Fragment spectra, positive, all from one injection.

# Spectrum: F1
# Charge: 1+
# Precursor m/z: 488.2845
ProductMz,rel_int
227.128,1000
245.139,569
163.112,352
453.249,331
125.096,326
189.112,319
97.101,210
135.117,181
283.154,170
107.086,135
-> Losses from the precursor: H2O + NH3 to 453.249. Small ions: 163.112 C11H15O+, 135.117 C10H15+, 125.096 C8H13O+, 107.086 C8H11+, 97.101 C7H13+. Tentative formulas, best first: C24H42NO9+, score 0.20. Eluted at 4.7 min.

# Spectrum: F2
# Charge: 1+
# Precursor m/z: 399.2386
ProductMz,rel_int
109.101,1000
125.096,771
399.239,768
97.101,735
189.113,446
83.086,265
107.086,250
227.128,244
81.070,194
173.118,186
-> Likely formula C21H34O7 ([M+H]+, ion C21H35O7+). Confidence 0.73. Eluted at 4.7 min.
Peak assignments: 81.070 C6H9+ | 83.086 C6H11+ | 97.101 C7H13+ | 107.086 C8H11+ | 109.101 C8H13+ | 125.096 C8H13O+ | 173.118 C9H17O3+ | 189.113 C9H17O4+ | 227.128 C12H19O4+ | 399.239 C21H35O7+ (precursor)

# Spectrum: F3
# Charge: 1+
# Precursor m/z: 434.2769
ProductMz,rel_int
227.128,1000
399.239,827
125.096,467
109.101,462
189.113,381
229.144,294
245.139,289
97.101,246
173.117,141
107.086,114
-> Likely formula C21H36O8 ([M+NH4]+, ion C21H40NO8+). Confidence 0.97. Eluted at 4.7 min.
Peak assignments: 97.101 C7H13+ | 107.086 C8H11+ | 109.101 C8H13+ | 125.096 C8H13O+ | 173.117 C9H17O3+ | 189.113 C9H17O4+ | 227.128 C12H19O4+ | 229.144 C12H21O4+ | 245.139 C12H21O5+ | 399.239 C21H35O7+ (loss of H2O + NH3)

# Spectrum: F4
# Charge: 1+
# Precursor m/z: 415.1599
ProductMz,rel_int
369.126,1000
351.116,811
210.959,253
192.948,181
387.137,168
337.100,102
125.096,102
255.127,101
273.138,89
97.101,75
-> Small ions: 125.096 C8H13O+, 97.101 C7H13+. Eluted at 4.7 min.

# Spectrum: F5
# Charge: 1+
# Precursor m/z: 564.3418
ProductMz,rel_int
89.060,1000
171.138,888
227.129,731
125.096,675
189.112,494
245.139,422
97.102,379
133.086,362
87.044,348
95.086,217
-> Likely formula C27H46O11 ([M+NH4]+, ion C27H50NO11+). A better scan would help confirm this. Confidence 0.85. Eluted at 4.8 min.
Peak assignments: 87.044 C4H7O2+ | 89.060 C4H9O2+ | 95.086 C7H11+ | 97.102 C7H13+ | 125.096 C8H13O+ | 133.086 C6H13O3+ | 171.138 C10H19O2+ | 189.112 C9H17O4+ | 227.129 C12H19O4+ | 245.139 C12H21O5+

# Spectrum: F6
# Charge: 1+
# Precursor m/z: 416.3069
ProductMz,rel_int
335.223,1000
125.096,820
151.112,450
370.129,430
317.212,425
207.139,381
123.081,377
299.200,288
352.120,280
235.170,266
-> Small ions: 151.112 C10H15O+, 125.096 C8H13O+, 123.081 C8H11O+. Eluted at 4.9 min.

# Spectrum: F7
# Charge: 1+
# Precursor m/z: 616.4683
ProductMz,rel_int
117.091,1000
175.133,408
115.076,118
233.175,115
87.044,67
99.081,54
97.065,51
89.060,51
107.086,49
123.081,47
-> Tentatively PPG (10), CC(O)COC(C)COC(C)COC(C)COC(C)COC(C)COC(C)COC(C)COC(C)COC(C)CO (C30H62O11, [M+NH4]+). Confidence 0.68. Eluted at 4.9 min.
Structure candidates for C30H62O11 [M+NH4]+, most likely first: PPG (10), CC(O)COC(C)COC(C)COC(C)COC(C)COC(C)COC(C)COC(C)COC(C)COC(C)CO: 0.68 | CC(O)COC(C)COC(C)COC(C)COC(C)COCC(C)OCC(C)OCC(C)OCC(C)OCC(C)O: 0.07 | something else: 0.25
Peak assignments: 87.044 C4H7O2+ | 89.060 C4H9O2+ | 97.065 C6H9O+ | 99.081 C6H11O+ | 107.086 C8H11+ | 115.076 C6H11O2+ | 117.091 C6H13O2+ | 123.081 C8H11O+ | 175.133 C9H19O3+ | 233.175 C12H25O4+

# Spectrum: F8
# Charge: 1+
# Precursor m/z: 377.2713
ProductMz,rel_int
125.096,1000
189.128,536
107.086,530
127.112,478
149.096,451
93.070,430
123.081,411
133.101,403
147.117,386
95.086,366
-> Best ion formula, uncertain: C23H37O4+. Another ion of the same compound would help confirm this. Confidence 0.79. Eluted at 4.9 min.
Peak assignments: 93.070 C7H9+ | 95.086 C7H11+ | 107.086 C8H11+ | 123.081 C8H11O+ | 125.096 C8H13O+ | 127.112 C8H15O+ | 133.101 C10H13+ | 147.117 C11H15+ | 149.096 C10H13O+ | 189.128 C13H17O+

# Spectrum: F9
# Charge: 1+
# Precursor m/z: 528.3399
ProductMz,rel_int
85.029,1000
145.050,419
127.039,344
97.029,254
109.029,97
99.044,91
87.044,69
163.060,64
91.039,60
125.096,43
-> [M+NH4]+ of C24H46O11; a weak lead is CCCCCCCCCCCCOC1OC(CO)C(OC2OC(CO)C(O)C(O)C2O)C(O)C1O or something close to it. Confidence 0.58. Eluted at 4.9 min.
Structure candidates for C24H46O11 [M+NH4]+, most likely first: CCCCCCCCCCCCOC1OC(COC2OC(CO)C(O)C(O)C2O)C(O)C(O)C1O: 0.06 | CCCCCCCCCCCCOC1OC(CO)C(OC2OC(CO)C(O)C(O)C2O)C(O)C1O: 0.04 | something else: 0.90
Peak assignments: 85.029 C4H5O2+ | 87.044 C4H7O2+ | 91.039 C3H7O3+ | 97.029 C5H5O2+ | 99.044 C5H7O2+ | 109.029 C6H5O2+ | 125.096 C8H13O+ | 127.039 C6H7O3+ | 145.050 C6H9O4+ | 163.060 C6H11O5+

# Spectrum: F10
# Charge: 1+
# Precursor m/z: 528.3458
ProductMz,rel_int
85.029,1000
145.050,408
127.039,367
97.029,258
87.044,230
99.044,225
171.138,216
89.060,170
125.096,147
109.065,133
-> Tentative formulas, best first: C28H51NO6P+, score 0.54. If right, neutral C28H50NO6P, [M+H]+. Assuming C28H51NO6P+: assigned ions: 171.138 C10H19O2+, 127.039 C6H7O3+, 125.096 C8H13O+, 109.065 C7H9O+, 99.044 C5H7O2+, 97.029 C5H5O2+, 87.044 C4H7O2+, 85.029 C4H5O2+. Eluted at 5.0 min.

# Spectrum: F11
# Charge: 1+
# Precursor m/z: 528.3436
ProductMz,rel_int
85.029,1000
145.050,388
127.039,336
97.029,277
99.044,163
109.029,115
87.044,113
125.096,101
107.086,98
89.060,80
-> Small ions: 127.039 C6H7O3+, 125.096 C8H13O+, 109.029 C6H5O2+, 107.086 C8H11+, 99.044 C5H7O2+, 97.029 C5H5O2+, 89.060 C4H9O2+, 87.044 C4H7O2+, 85.029 C4H5O2+. Tentative formulas, best first: C30H46N3O5+, score 0.36. Eluted at 5.0 min.

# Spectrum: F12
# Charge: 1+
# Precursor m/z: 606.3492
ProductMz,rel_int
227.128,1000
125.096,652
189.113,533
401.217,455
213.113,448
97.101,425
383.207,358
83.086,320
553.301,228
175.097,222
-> Best ion formula, uncertain: C29H52NO12+. Eluted at 5.0 min.
Peak assignments: 83.086 C6H11+ | 97.101 C7H13+ | 125.096 C8H13O+ | 175.097 C8H15O4+ | 189.113 C9H17O4+ | 213.113 C11H17O4+ | 227.128 C12H19O4+ | 383.207 C20H31O7+ | 401.217 C20H33O8+ | 553.301 C29H45O10+ (loss of 2 H2O + NH3)

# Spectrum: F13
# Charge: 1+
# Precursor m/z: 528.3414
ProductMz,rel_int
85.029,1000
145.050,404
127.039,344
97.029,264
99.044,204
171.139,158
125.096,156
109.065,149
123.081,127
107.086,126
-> [M+NH4]+ of C24H46O11; a weak lead is CCCCCCCCCCCCOC1OC(CO)C(OC2OC(CO)C(O)C(O)C2O)C(O)C1O or something close to it. Confidence 0.57. Eluted at 5.1 min.
Structure candidates for C24H46O11 [M+NH4]+, most likely first: CCCCCCCCCCCCOC1OC(COC2OC(CO)C(O)C(O)C2O)C(O)C(O)C1O: 0.06 | CCCCCCCCCCCCOC1OC(CO)C(OC2OC(CO)C(O)C(O)C2O)C(O)C1O: 0.04 | something else: 0.90
Peak assignments: 85.029 C4H5O2+ | 97.029 C5H5O2+ | 99.044 C5H7O2+ | 107.086 C8H11+ | 109.065 C7H9O+ | 123.081 C8H11O+ | 125.096 C8H13O+ | 127.039 C6H7O3+ | 145.050 C6H9O4+ | 171.139 C10H19O2+

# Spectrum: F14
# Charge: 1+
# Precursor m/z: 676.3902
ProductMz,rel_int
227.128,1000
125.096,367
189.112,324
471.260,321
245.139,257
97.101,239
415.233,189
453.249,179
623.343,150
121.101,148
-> Small ions: 125.096 C8H13O+, 121.101 C9H13+, 97.101 C7H13+. Tentative formulas, best first: C33H58NO13+, score 0.44. Eluted at 5.2 min.

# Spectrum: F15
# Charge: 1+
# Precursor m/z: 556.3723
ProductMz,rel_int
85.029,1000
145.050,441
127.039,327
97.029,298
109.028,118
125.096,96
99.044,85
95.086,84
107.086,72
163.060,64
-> Small ions: 127.039 C6H7O3+, 125.096 C8H13O+, 109.028 C6H5O2+, 107.086 C8H11+, 99.044 C5H7O2+, 97.029 C5H5O2+, 95.086 C7H11+, 85.029 C4H5O2+. Eluted at 5.3 min.

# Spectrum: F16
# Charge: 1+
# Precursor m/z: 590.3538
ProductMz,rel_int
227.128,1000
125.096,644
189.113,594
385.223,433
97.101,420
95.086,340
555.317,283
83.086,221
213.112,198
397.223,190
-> Best ion formula, uncertain: C29H52NO11+. Another ion of the same compound would help confirm this. Confidence 0.68. Eluted at 5.3 min.
Peak assignments: 83.086 C6H11+ | 95.086 C7H11+ | 97.101 C7H13+ | 125.096 C8H13O+ | 189.113 C9H17O4+ | 213.112 C11H17O4+ | 227.128 C12H19O4+ | 385.223 C20H33O7+ | 397.223 C21H33O7+ | 555.317 C29H47O10+ (loss of H2O + NH3)

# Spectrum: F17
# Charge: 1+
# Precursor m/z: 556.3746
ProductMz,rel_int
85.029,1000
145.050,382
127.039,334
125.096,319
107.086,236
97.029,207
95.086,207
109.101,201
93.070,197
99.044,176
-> Small ions: 127.039 C6H7O3+, 125.096 C8H13O+, 109.101 C8H13+, 107.086 C8H11+, 99.044 C5H7O2+, 97.029 C5H5O2+, 95.086 C7H11+, 93.070 C7H9+, 85.029 C4H5O2+. Tentative formulas, best first: C30H55NO6P+, score 0.17. Eluted at 5.3 min.

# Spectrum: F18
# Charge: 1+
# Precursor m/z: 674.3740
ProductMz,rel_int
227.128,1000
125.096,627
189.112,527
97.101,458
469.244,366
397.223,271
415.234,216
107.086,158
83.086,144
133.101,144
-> Small ions: 133.101 C10H13+, 125.096 C8H13O+, 107.086 C8H11+, 97.101 C7H13+, 83.086 C6H11+. Tentative formulas, best first: C33H56NO13+, score 0.18. Eluted at 5.4 min.

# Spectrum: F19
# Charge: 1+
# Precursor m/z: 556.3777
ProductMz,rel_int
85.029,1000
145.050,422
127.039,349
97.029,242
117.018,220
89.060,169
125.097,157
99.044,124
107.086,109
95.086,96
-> Tentative formulas, best first: C30H55NO6P+, score 0.55. If right, neutral C30H54NO6P, [M+H]+. Assuming C30H55NO6P+: fragments: 127.039 C6H7O3+, 125.097 C8H13O+, 107.086 C8H11+, 99.044 C5H7O2+, 97.029 C5H5O2+, 95.086 C7H11+, 85.029 C4H5O2+. Eluted at 5.4 min.

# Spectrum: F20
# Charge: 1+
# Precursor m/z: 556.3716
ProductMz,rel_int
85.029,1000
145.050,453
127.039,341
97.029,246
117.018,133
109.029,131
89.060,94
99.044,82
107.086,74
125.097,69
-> Small ions: 127.039 C6H7O3+, 125.097 C8H13O+, 109.029 C6H5O2+, 107.086 C8H11+, 99.044 C5H7O2+, 97.029 C5H5O2+, 89.060 C4H9O2+, 85.029 C4H5O2+. Eluted at 5.4 min.

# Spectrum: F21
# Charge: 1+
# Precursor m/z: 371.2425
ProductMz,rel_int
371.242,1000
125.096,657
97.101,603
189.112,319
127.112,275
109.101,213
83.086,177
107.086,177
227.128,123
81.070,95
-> Likely formula C20H34O6 ([M+H]+, ion C20H35O6+). Confidence 0.81. Eluted at 5.4 min.
Peak assignments: 81.070 C6H9+ | 83.086 C6H11+ | 97.101 C7H13+ | 107.086 C8H11+ | 109.101 C8H13+ | 125.096 C8H13O+ | 127.112 C8H15O+ | 189.112 C9H17O4+ | 227.128 C12H19O4+ | 371.242 C20H35O6+ (precursor)

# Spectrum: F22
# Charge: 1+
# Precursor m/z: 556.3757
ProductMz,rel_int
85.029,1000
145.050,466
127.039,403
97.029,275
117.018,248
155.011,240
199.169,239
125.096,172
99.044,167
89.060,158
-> Small ions: 127.039 C6H7O3+, 125.096 C8H13O+, 97.029 C5H5O2+, 89.060 C4H9O2+, 85.029 C4H5O2+. Possible markers: 89.060 (polyethylene glycol unit). Tentative formulas, best first: C30H55NO6P+, score 0.30. Eluted at 5.4 min.

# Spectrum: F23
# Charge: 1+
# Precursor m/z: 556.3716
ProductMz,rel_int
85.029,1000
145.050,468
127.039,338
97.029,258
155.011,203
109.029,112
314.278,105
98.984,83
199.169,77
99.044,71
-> Best ion formula, uncertain: C27H50N5O7+. The call may need more than this one scan. Confidence 0.66. Eluted at 5.4 min.
Peak assignments: 85.029 C4H5O2+ | 97.029 C5H5O2+ | 99.044 C5H7O2+ | 109.029 C6H5O2+ | 127.039 C6H7O3+ | 145.050 C6H9O4+ | 199.169 C12H23O2+

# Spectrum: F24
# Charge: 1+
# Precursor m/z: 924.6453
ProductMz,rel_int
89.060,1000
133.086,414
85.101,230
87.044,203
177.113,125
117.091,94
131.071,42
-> [M+NH4]+ of C44H90O18; a weak lead is CCCCCCCCCCOCCOCCOCCOCCOCCOCCOCCOCCOCCOCCOCCOCCOCCOCCOCCOCCOCCO or something close to it. Confidence 0.52. Eluted at 5.8 min.
Structure candidates for C44H90O18 [M+NH4]+, most likely first: CCCCCCCCCCOCCOCCOCCOCCOCCOCCOCCOCCOCCOCCOCCOCCOCCOCCOCCOCCOCCO: 0.41 | something else: 0.59
Peak assignments: 85.101 C6H13+ | 87.044 C4H7O2+ | 89.060 C4H9O2+ | 117.091 C6H13O2+ | 131.071 C6H11O3+ | 133.086 C6H13O3+ | 177.113 C8H17O4+

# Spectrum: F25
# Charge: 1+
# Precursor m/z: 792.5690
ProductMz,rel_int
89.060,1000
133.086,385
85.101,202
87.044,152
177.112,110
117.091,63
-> [M+NH4]+ of C38H78O15; a weak lead is CCCCCCCCCCOCCOCCOCCOCCOCCOCCOCCOCCOCCOCCOCCOCCOCCOCCO or something close to it. Likely class: Organooxygen compounds. Confidence 0.69. Eluted at 5.8 min.
Structure candidates for C38H78O15 [M+NH4]+, most likely first: CCCCCCCCCCOCCOCCOCCOCCOCCOCCOCCOCCOCCOCCOCCOCCOCCOCCO: 0.69 | something else: 0.31
Peak assignments: 85.101 C6H13+ | 87.044 C4H7O2+ | 89.060 C4H9O2+ | 117.091 C6H13O2+ | 133.086 C6H13O3+ | 177.112 C8H17O4+

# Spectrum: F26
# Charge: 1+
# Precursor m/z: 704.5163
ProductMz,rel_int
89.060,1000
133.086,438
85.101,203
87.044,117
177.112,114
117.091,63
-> [M+NH4]+ of C34H70O13; a weak lead is CCCCCCCCCCOCCOCCOCCOCCOCCOCCOCCOCCOCCOCCOCCOCCO or something close to it. Confidence 0.54. Eluted at 5.8 min.
Structure candidates for C34H70O13 [M+NH4]+, most likely first: CCCCCCCCCCOCCOCCOCCOCCOCCOCCOCCOCCOCCOCCOCCOCCO: 0.54 | something else: 0.46
Peak assignments: 85.101 C6H13+ | 87.044 C4H7O2+ | 89.060 C4H9O2+ | 117.091 C6H13O2+ | 133.086 C6H13O3+ | 177.112 C8H17O4+

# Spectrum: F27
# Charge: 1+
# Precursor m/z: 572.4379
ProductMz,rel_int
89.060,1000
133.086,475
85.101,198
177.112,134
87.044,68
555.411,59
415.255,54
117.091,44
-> [M+NH4]+ of C28H58O10; a weak lead is CCCCCCCCCCOCCOCCOCCOCCOCCOCCOCCOCCOCCO or something close to it. Likely class: Organooxygen compounds. Confidence 0.52. Eluted at 5.9 min.
Structure candidates for C28H58O10 [M+NH4]+, most likely first: CCCCCCCCCCOCCOCCOCCOCCOCCOCCOCCOCCOCCO: 0.52 | CC(C)CCCCCCCOCCOCCOCCOCCOCCOCCOCCOCCOCCO: 0.04 | something else: 0.44
Peak assignments: 85.101 C6H13+ | 87.044 C4H7O2+ | 89.060 C4H9O2+ | 117.091 C6H13O2+ | 133.086 C6H13O3+ | 177.112 C8H17O4+ | 415.255 C18H39O10+ | 555.411 C28H59O10+ (loss of NH3)

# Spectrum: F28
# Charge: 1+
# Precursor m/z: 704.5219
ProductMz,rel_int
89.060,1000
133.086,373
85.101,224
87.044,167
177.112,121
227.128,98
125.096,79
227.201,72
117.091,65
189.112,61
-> Tentative formulas, best first: C38H75NO8P+, score 0.55. If right, neutral C38H74NO8P, [M+H]+. Assuming C38H75NO8P+: main product ions: 227.201 C14H27O2+, 227.128 C12H19O4+, 189.112 C9H17O4+, 125.096 C8H13O+, 117.091 C6H13O2+, 87.044 C4H7O2+, 85.101 C6H13+. Eluted at 5.9 min.

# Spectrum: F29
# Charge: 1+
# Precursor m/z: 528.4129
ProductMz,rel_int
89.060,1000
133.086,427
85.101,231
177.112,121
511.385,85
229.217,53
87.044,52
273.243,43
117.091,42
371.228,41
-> [M+NH4]+ of C26H54O9; a weak lead is CCCCCCCCCCOCCOCCOCCOCCOCCOCCOCCOCCO or something close to it. Likely class: Organooxygen compounds. Confidence 0.70. Eluted at 5.9 min.
Structure candidates for C26H54O9 [M+NH4]+, most likely first: CCCCCCCCCCOCCOCCOCCOCCOCCOCCOCCOCCO: 0.70 | something else: 0.30
Peak assignments: 85.101 C6H13+ | 87.044 C4H7O2+ | 89.060 C4H9O2+ | 117.091 C6H13O2+ | 133.086 C6H13O3+ | 177.112 C8H17O4+ | 229.217 C14H29O2+ | 273.243 C16H33O3+ | 371.228 C16H35O9+ | 511.385 C26H55O9+ (loss of NH3)

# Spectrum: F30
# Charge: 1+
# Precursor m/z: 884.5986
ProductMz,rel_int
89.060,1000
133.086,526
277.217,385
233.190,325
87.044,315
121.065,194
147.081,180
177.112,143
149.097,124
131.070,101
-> Tentatively CC(C)(C)CC(C)(C)c1ccc(OCCOCCOCCOCCOCCOCCOCCOCCOCCOCCOCCOCCOCCOCCOCCO)cc1 (C44H82O16, [M+NH4]+). A better scan would help confirm this. Confidence 0.52. Eluted at 6.0 min.
Structure candidates for C44H82O16 [M+NH4]+, most likely first: CC(C)(C)CC(C)(C)c1ccc(OCCOCCOCCOCCOCCOCCOCCOCCOCCOCCOCCOCCOCCOCCOCCO)cc1: 0.52 | something else: 0.48
Peak assignments: 87.044 C4H7O2+ | 89.060 C4H9O2+ | 121.065 C8H9O+ | 131.070 C6H11O3+ | 133.086 C6H13O3+ | 147.081 C10H11O+ | 149.097 C10H13O+ | 177.112 C8H17O4+ | 233.190 C16H25O+ | 277.217 C18H29O2+

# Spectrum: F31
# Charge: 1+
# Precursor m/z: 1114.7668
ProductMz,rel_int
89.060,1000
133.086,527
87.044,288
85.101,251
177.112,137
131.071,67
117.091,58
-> Best ion formula, uncertain: C53H112NO22+. Confidence 0.65. Eluted at 6.1 min.
Structure candidates for C53H108O22 [M+NH4]+, most likely first: CCCCCCCCCCCOCCOCCOCCOCCOCCOCCOCCOCCOCCOCCOCCOCCOCCOCCOCCOCCOCCOCCOCCOCCOCCO: 0.32 | something else: 0.68
Peak assignments: 85.101 C6H13+ | 87.044 C4H7O2+ | 89.060 C4H9O2+ | 117.091 C6H13O2+ | 131.071 C6H11O3+ | 133.086 C6H13O3+ | 177.112 C8H17O4+

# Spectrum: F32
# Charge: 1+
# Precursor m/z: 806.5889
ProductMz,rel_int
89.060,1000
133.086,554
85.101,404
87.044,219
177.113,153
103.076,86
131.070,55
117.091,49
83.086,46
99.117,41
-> Likely formula C39H80O15 ([M+NH4]+, ion C39H84NO15+). Likely class: Organooxygen compounds. Confidence 0.71. Eluted at 6.1 min.
Structure candidates for C39H80O15 [M+NH4]+, most likely first: CCCCCCCCCCCOCCOCCOCCOCCOCCOCCOCCOCCOCCOCCOCCOCCOCCOCCO: 0.30 | something else: 0.70
Peak assignments: 83.086 C6H11+ | 85.101 C6H13+ | 87.044 C4H7O2+ | 89.060 C4H9O2+ | 99.117 C7H15+ | 103.076 C5H11O2+ | 117.091 C6H13O2+ | 131.070 C6H11O3+ | 133.086 C6H13O3+ | 177.113 C8H17O4+

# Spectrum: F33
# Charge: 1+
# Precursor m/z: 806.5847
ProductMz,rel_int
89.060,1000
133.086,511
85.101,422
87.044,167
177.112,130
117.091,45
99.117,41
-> Likely formula C39H80O15 ([M+NH4]+, ion C39H84NO15+). Likely class: Organooxygen compounds. Confidence 0.72. Eluted at 6.1 min.
Structure candidates for C39H80O15 [M+NH4]+, most likely first: CCCCCCCCCCCOCCOCCOCCOCCOCCOCCOCCOCCOCCOCCOCCOCCOCCOCCO: 0.30 | something else: 0.70
Peak assignments: 85.101 C6H13+ | 87.044 C4H7O2+ | 89.060 C4H9O2+ | 99.117 C7H15+ | 117.091 C6H13O2+ | 133.086 C6H13O3+ | 177.112 C8H17O4+

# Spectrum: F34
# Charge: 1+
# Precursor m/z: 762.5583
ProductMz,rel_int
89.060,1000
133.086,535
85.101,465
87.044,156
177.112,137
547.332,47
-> Best ion formula, uncertain: C37H80NO14+. Likely class: Organooxygen compounds. Confidence 0.60. Eluted at 6.1 min.
Structure candidates for C37H76O14 [M+NH4]+, most likely first: CCCCCCCCCCOCC(C)OCCOCCOCCOCCOCCOCCOCCOCCOCCOCCOCCOCCO (in silico): 0.12 | CCCCCCCCCCCOCCOCCOCCOCCOCCOCCOCCOCCOCCOCCOCCOCCOCCO: 0.03 | something else: 0.85
Peak assignments: 85.101 C6H13+ | 87.044 C4H7O2+ | 89.060 C4H9O2+ | 133.086 C6H13O3+ | 177.112 C8H17O4+ | 547.332 C24H51O13+

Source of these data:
Study organism: Homo sapiens
Mass spectrometer: Q Exactive
Study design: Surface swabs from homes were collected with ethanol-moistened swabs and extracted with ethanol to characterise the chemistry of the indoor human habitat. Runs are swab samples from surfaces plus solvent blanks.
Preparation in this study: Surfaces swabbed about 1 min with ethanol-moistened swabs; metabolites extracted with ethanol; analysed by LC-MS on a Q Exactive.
Extract: ethanol
Setting: house
Material: surface swab
Dataset: Homechem LCMS data
Keywords: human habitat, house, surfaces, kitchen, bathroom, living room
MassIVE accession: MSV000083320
